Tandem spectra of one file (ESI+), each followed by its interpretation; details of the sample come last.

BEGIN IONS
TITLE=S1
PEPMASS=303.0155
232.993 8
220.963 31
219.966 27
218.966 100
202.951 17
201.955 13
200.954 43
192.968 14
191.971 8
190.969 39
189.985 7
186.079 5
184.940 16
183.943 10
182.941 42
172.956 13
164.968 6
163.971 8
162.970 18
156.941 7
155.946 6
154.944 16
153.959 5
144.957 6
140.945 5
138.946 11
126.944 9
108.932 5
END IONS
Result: Likely inorganic or metal-containing ion. Retention time: 12 s.

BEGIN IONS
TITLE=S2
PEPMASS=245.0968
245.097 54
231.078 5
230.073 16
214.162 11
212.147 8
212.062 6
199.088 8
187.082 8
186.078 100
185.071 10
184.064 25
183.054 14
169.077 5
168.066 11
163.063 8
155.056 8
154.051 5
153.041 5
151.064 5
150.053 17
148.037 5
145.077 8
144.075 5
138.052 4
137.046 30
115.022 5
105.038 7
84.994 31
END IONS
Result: Fragments with one fitting formula: 168.066 C8H10NO3+. Retention time: 19 s.

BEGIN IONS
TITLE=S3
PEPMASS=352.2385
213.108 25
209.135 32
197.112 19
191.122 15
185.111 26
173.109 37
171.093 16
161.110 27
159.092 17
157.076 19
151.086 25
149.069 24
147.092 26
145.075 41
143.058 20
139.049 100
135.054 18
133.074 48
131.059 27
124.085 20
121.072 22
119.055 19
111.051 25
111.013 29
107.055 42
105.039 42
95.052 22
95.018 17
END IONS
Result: Fragments with one fitting formula: 157.076 C10H9N2+, 151.086 C8H11N2O+. Retention time: 28 s.

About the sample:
Organism or sample type: Sarcophyton glaucum
MS platform: maXis
Study design: Extracts of soft corals collected around an island in Indonesia were profiled by LC-MS/MS for molecular networking of diterpenoids such as cembranes. Samples are individual coral colonies plus reference samples, with no experimental intervention.
Setting: marine, 5-30 m depth
Material: soft coral, dried
Method: C18 reverse phase, ESI positive, maXis
Extract: dichloromethane-methanol (1:1)
Project: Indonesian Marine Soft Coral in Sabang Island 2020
Keywords: Diterpenoid, Cembrane, Sabang Island
Accession: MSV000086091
